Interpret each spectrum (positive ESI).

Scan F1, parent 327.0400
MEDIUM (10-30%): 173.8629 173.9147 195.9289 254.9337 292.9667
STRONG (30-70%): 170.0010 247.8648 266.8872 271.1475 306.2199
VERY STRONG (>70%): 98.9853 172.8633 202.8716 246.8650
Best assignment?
Reads as inorganic or metal-containing ion. Elutes at 2.1 min.

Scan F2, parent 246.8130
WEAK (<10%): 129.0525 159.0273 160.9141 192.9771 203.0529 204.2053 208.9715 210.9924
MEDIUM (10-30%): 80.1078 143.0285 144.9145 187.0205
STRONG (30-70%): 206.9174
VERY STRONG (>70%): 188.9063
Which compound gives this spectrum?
Reads as inorganic or metal-containing ion. A better scan would help confirm this. Elutes at 2.2 min.

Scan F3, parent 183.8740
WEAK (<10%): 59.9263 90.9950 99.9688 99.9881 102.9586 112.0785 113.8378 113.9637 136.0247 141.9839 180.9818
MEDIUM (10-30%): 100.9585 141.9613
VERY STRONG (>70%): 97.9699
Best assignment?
Reads as inorganic or metal-containing ion. Elutes at 2.3 min.

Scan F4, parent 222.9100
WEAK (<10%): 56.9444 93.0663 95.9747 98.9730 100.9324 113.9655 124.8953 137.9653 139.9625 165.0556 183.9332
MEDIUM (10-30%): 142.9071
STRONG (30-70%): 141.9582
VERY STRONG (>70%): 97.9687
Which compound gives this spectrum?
Reads as inorganic or metal-containing ion. Elutes at 2.4 min.

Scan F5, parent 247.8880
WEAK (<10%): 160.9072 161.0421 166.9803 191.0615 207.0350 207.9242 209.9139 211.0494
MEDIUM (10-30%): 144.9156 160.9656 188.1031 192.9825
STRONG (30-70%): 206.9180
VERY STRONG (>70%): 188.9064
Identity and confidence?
Reads as inorganic or metal-containing ion. Elutes at 2.4 min.

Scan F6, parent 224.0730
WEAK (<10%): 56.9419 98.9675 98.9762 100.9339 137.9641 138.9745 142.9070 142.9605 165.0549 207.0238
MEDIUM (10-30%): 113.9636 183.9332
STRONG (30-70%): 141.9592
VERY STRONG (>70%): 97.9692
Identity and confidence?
Likely iron adduct ion: FeC8H16N4+. Elutes at 2.5 min.

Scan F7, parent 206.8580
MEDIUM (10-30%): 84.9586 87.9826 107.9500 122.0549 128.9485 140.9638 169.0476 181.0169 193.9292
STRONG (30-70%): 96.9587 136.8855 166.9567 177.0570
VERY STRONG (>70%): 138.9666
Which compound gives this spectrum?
Reads as inorganic or metal-containing ion. Elutes at 2.6 min.

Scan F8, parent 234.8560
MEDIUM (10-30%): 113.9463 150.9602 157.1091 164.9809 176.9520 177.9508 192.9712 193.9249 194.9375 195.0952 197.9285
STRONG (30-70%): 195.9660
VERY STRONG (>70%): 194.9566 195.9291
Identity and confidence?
Reads as inorganic or metal-containing ion. Elutes at 2.6 min.

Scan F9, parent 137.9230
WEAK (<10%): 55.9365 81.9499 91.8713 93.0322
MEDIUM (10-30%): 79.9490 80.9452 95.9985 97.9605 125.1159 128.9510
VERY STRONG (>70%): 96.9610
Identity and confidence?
Reads as inorganic or metal-containing ion. Elutes at 2.6 min.

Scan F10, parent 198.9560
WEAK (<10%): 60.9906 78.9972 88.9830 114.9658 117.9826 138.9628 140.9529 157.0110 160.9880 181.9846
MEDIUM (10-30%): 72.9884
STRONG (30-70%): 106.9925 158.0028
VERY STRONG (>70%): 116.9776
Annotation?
Likely calcium adduct ion: CaC6H2NO3Na+. Elutes at 2.7 min.

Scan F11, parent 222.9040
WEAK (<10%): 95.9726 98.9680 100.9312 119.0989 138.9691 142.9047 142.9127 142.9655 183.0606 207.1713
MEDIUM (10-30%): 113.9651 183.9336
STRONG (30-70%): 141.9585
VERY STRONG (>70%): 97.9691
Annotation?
Reads as inorganic or metal-containing ion. Elutes at 2.9 min.

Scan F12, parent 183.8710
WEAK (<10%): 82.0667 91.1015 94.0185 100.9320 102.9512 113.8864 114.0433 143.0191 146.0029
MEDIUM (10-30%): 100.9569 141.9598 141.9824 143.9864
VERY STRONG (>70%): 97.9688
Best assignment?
Reads as inorganic or metal-containing ion. Elutes at 2.9 min.

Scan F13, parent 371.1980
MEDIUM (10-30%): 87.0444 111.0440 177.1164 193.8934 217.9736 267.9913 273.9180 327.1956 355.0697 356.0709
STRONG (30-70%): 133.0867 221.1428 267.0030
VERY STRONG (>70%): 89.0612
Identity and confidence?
No confident match or formula. Elutes at 3.0 min.

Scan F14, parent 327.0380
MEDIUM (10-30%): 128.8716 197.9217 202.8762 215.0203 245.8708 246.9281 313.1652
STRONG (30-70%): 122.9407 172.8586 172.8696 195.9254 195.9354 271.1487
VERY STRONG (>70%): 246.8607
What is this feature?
Reads as inorganic or metal-containing ion. Elutes at 3.2 min.

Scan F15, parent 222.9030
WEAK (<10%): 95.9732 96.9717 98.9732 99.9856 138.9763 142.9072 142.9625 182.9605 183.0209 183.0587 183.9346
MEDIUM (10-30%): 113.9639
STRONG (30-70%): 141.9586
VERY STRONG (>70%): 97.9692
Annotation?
Reads as inorganic or metal-containing ion. Elutes at 3.4 min.

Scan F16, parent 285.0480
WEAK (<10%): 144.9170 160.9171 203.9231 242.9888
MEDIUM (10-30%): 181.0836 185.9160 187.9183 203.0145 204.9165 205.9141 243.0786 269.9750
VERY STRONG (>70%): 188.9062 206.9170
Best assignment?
Reads as inorganic or metal-containing ion. Elutes at 3.5 min.

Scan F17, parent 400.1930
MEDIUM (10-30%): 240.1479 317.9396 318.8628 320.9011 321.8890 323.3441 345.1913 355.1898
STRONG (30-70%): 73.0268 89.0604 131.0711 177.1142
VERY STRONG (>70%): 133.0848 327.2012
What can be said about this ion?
No confident match or formula. Elutes at 3.6 min.

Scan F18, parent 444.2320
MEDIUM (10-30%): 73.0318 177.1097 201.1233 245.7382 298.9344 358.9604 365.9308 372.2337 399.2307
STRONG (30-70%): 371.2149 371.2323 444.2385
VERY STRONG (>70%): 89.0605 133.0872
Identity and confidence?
Unassigned. Elutes at 3.7 min.

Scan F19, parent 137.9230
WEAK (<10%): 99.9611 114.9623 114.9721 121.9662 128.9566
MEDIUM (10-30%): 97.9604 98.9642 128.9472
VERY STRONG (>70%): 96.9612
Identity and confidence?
Reads as inorganic or metal-containing ion. Elutes at 3.7 min.

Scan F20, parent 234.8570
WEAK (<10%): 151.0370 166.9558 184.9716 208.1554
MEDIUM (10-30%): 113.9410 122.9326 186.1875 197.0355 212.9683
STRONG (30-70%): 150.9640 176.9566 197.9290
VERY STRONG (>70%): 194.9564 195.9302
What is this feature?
Reads as inorganic or metal-containing ion. Elutes at 3.7 min.

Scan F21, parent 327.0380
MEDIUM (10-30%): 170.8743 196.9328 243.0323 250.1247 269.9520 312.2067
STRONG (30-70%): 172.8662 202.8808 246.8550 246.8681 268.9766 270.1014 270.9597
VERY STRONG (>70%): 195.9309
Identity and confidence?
Reads as inorganic or metal-containing ion. Elutes at 3.7 min.

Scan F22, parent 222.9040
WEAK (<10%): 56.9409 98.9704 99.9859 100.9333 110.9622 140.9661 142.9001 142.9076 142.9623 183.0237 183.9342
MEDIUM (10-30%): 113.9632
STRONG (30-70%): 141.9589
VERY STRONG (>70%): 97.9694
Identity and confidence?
Reads as inorganic or metal-containing ion. Elutes at 3.9 min.

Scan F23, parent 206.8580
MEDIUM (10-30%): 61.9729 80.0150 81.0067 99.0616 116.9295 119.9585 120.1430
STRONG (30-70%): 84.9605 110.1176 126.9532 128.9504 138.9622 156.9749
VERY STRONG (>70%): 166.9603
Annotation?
Reads as inorganic or metal-containing ion. Elutes at 4.2 min.

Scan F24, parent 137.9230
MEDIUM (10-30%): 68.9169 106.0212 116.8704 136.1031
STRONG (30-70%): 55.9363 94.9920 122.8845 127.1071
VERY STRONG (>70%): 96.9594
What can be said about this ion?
Reads as inorganic or metal-containing ion. Elutes at 4.2 min.

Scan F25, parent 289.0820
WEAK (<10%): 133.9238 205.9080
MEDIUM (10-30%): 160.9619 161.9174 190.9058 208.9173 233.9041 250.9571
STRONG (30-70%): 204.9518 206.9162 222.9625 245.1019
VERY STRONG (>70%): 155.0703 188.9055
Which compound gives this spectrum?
Reads as inorganic or metal-containing ion. Elutes at 4.3 min.

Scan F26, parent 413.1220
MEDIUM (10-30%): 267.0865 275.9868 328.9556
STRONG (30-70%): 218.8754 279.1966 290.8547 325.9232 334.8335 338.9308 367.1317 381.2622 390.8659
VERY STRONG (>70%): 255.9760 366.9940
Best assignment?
Tentative composition C20H22NaO8+. Some main peaks are unassigned, so the spectrum may be mixed. Elutes at 4.3 min.

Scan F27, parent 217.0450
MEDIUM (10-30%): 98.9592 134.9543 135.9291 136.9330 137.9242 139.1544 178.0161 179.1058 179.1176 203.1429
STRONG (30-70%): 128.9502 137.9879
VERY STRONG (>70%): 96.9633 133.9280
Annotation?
Reads as inorganic or metal-containing ion. Elutes at 4.4 min.

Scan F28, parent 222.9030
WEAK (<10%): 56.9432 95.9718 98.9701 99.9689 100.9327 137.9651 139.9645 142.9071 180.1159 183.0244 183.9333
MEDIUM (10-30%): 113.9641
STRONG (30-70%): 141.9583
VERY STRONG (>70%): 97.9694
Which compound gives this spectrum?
Reads as inorganic or metal-containing ion. Elutes at 4.4 min.

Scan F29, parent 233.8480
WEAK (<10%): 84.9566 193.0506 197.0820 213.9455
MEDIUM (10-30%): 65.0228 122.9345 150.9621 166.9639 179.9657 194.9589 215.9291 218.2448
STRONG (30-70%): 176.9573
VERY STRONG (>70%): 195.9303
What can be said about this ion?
Reads as inorganic or metal-containing ion. Elutes at 4.4 min.

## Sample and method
MS platform: Xevo TQ MS
Run type: blank
Title: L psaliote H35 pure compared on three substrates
